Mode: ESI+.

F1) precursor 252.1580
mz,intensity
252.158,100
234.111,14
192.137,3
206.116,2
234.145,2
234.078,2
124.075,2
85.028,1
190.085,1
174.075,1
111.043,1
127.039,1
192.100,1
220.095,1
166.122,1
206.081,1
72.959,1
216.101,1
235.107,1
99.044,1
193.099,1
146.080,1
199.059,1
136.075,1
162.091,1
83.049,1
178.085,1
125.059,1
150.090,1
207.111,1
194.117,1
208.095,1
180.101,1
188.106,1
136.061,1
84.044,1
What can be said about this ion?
Best ion formula, uncertain: C14H22NO3+. Elutes at 1.3 min.

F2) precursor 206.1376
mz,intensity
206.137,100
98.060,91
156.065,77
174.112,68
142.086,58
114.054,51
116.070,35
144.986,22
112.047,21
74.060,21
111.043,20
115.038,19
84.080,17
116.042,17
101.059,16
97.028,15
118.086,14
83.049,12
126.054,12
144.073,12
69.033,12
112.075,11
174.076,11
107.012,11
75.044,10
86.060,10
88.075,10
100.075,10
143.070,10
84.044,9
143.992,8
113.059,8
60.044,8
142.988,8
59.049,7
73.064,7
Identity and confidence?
Likely formula C9H19NO4 ([M+H]+, ion C9H20NO4+). (p = 0.80). Elutes at 1.2 min.
Fragment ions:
- 59.049 C3H7O+
- 60.044 C2H6NO+
- 69.033 C4H5O+
- 73.064 C4H9O+
- 74.060 C3H8NO+
- 75.044 C3H7O2+
- 83.049 C5H7O+
- 84.044 C4H6NO+
- 84.080 C5H10N+
- 86.060 C4H8NO+
- 88.075 C4H10NO+
- 97.028 C5H5O2+
- 98.060 C5H8NO+
- 100.075 C5H10NO+
- 101.059 C5H9O2+
- 111.043 C6H7O2+
- 112.075 C6H10NO+
- 113.059 C6H9O2+
- 116.070 C5H10NO2+
- 118.086 C5H12NO2+
- 126.054 C6H8NO2+
- 142.086 C7H12NO2+
- 143.070 C7H11O3+
- 174.112 C8H16NO3+
- 206.137 precursor

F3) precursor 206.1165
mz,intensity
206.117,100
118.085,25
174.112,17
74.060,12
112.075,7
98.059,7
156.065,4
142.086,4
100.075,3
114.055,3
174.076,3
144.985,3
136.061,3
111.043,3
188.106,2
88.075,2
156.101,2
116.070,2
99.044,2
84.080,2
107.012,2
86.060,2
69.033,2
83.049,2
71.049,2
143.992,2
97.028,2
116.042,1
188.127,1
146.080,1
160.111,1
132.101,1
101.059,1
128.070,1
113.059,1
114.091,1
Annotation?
Best ion formula, uncertain: C12H16NO2+. (p = 0.84). Elutes at 1.2 min.
Fragment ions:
- 69.033 C4H5O+
- 71.049 C4H7O+
- 74.060 C3H8NO+
- 83.049 C5H7O+
- 84.080 C5H10N+
- 86.060 C4H8NO+
- 88.075 C4H10NO+
- 97.028 C5H5O2+
- 98.059 C5H8NO+
- 99.044 C5H7O2+
- 100.075 C5H10NO+
- 101.059 C5H9O2+
- 111.043 C6H7O2+
- 112.075 C6H10NO+
- 113.059 C6H9O2+
- 114.055 C5H8NO2+
- 114.091 C6H12NO+
- 116.070 C5H10NO2+
- 118.085 C5H12NO2+
- 128.070 C6H10NO2+
- 142.086 C7H12NO2+
- 156.101 C8H14NO2+
- 160.111 C11H14N+
- 188.106 C12H14NO+
- 206.117 precursor

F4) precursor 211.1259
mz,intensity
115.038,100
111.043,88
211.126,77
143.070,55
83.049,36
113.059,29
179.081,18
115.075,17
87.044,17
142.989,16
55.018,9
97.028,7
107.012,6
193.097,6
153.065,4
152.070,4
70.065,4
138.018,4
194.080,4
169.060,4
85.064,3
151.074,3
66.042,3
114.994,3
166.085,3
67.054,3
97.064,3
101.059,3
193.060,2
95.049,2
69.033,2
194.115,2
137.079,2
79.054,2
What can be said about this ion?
No confident formula. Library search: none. Elutes at 1.1 min.

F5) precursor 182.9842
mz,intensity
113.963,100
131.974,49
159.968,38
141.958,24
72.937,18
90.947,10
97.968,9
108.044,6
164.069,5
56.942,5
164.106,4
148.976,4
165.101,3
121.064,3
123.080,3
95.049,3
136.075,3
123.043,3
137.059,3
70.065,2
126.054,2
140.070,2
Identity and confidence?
Likely inorganic or metal-containing ion. (p = 0.80). Elutes at 1.2 min.

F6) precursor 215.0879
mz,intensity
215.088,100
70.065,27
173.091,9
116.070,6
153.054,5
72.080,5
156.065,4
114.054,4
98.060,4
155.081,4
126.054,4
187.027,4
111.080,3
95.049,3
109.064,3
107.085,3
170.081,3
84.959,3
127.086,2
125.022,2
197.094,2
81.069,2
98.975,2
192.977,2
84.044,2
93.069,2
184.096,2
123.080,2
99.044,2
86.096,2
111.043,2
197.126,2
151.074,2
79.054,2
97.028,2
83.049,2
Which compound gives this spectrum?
Small ions: 173.091 C7H13N2O3+, 170.081 C8H12NO3+, 156.065 C7H10NO3+, 155.081 C7H11N2O2+, 98.060 C5H8NO+, 79.054 C6H7+. No confident formula. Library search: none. Elutes at 1.2 min.

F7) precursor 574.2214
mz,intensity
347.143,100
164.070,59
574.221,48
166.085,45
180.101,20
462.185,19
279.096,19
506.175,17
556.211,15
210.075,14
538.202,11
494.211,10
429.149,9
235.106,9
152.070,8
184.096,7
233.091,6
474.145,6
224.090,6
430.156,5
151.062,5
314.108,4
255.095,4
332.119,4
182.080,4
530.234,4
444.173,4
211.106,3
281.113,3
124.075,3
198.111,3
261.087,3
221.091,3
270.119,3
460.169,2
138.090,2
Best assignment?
Losses from the precursor: H2O to 556.211. Small ions: 166.085 C9H12NO2+, 152.070 C8H10NO2+. Formula candidates: C24H36N3O13+ 0.43. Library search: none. Elutes at 1.0 min.

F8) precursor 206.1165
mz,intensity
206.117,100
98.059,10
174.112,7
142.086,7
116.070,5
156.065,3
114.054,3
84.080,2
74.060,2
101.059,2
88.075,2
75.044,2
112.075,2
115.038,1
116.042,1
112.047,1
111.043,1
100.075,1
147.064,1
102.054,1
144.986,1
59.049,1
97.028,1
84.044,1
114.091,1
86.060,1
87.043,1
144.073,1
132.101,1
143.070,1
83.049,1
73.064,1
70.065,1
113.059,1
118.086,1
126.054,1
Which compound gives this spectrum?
Likely formula C12H15NO2 ([M+H]+, ion C12H16NO2+). (p = 0.85). Elutes at 1.1 min.
Fragment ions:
- 59.049 C3H7O+
- 70.065 C4H8N+
- 73.064 C4H9O+
- 74.060 C3H8NO+
- 75.044 C3H7O2+
- 83.049 C5H7O+
- 84.044 C4H6NO+
- 84.080 C5H10N+
- 86.060 C4H8NO+
- 87.043 C4H7O2+
- 88.075 C4H10NO+
- 97.028 C5H5O2+
- 98.059 C5H8NO+
- 100.075 C5H10NO+
- 101.059 C5H9O2+
- 102.054 C4H8NO2+
- 111.043 C6H7O2+
- 112.075 C6H10NO+
- 113.059 C6H9O2+
- 114.054 C5H8NO2+
- 114.091 C6H12NO+
- 116.070 C5H10NO2+
- 118.086 C5H12NO2+
- 126.054 C6H8NO2+
- 142.086 C7H12NO2+
- 206.117 precursor

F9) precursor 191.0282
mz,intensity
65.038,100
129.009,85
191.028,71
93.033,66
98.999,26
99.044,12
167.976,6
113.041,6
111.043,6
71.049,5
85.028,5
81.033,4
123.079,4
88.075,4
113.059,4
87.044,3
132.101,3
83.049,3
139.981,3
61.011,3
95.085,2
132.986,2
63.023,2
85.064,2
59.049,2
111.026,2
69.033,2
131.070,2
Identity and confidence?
Small ions: 65.038 C5H5+. Formula candidates: C7H12O2PS+ 0.08; C8H12ClOS+ 0.08. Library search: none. Elutes at 1.2 min.

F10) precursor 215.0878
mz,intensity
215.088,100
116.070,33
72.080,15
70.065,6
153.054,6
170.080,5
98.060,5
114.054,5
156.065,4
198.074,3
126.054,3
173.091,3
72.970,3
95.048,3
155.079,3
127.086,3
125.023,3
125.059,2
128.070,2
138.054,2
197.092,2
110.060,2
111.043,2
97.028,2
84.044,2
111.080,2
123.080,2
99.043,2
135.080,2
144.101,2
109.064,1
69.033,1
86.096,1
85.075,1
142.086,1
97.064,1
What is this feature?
Small ions: 173.091 C7H13N2O3+, 170.080 C8H12NO3+, 156.065 C7H10NO3+, 138.054 C7H8NO2+, 110.060 C6H8NO+. No confident formula. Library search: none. Elutes at 1.3 min.

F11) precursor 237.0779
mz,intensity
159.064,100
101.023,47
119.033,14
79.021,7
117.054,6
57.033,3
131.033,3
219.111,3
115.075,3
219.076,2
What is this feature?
Formula candidates: C9H17O5S+ 0.85. If right, neutral C9H16O5S, [M+H]+. Under C9H17O5S+: assigned ions: 159.064 C7H11O4+, 119.033 C4H7O4+, 117.054 C5H9O3+, 101.023 C4H5O3+, 79.021 C2H7OS+. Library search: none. Elutes at 1.2 min.

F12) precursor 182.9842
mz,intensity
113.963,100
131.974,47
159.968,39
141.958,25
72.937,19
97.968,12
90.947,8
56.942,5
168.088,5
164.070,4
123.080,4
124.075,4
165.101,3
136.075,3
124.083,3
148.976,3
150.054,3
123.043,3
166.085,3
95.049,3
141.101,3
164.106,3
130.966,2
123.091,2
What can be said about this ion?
Likely inorganic or metal-containing ion. (p = 0.80). Elutes at 1.2 min.

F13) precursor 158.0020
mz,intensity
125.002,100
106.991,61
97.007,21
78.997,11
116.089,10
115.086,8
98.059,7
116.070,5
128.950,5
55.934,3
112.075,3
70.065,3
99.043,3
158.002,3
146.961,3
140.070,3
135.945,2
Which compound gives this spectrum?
No confident formula. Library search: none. Elutes at 1.1 min.

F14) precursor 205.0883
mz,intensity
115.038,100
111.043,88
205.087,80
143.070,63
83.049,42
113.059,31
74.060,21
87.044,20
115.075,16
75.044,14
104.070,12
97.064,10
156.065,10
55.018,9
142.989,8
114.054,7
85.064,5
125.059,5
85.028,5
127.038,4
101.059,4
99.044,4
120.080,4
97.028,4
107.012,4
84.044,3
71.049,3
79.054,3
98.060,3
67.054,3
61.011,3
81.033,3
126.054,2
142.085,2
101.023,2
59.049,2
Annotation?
Best ion formula, uncertain: C9H17O3S+. (p = 0.60). Elutes at 1.0 min.
Fragment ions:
- 55.018 C3H3O+
- 75.044 C3H7O2+
- 83.049 C5H7O+
- 85.028 C4H5O2+
- 85.064 C5H9O+
- 87.044 C4H7O2+
- 97.064 C6H9O+
- 99.044 C5H7O2+
- 101.059 C5H9O2+
- 111.043 C6H7O2+
- 113.059 C6H9O2+
- 115.038 C5H7O3+
- 115.075 C6H11O2+
- 125.059 C7H9O2+
- 127.038 C6H7O3+
- 143.070 C7H11O3+
- 205.087 precursor
Candidates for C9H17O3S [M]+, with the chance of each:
- COC(=O)CCC(=O)CC[S+](C)C (in silico), p=0.14
- not listed, p=0.86

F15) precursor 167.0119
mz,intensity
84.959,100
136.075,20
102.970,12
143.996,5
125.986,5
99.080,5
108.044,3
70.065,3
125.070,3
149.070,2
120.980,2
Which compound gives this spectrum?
Likely inorganic or metal-containing ion. (p = 0.80). Elutes at 1.3 min.

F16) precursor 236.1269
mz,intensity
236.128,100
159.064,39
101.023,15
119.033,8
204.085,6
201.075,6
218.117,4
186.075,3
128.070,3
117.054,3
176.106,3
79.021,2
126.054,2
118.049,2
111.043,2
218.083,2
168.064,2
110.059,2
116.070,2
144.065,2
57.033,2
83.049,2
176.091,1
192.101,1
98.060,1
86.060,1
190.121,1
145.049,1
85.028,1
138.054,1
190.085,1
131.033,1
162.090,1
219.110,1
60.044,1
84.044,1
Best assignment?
Ion formula C13H18NO3+; adduct and structure open. A better scan would help confirm this. Elutes at 1.2 min.

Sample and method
Source given for the study: environmental samples
Preparation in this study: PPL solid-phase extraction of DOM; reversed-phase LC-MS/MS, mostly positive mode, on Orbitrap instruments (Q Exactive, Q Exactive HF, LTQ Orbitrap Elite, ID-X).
Study design: Interlaboratory comparison of LC-MS/MS analysis of marine dissolved organic matter (PPL solid-phase extracted) and algae extracts. Several labs analysed the same sample set: seawater DOM (M), algae extract (A) and algae-DOM mixtures (A5M, A15M, A45M).
Method: laboratory 30
Material: algae extract 45% in marine DOM
Extract: PPL solid-phase extraction
Data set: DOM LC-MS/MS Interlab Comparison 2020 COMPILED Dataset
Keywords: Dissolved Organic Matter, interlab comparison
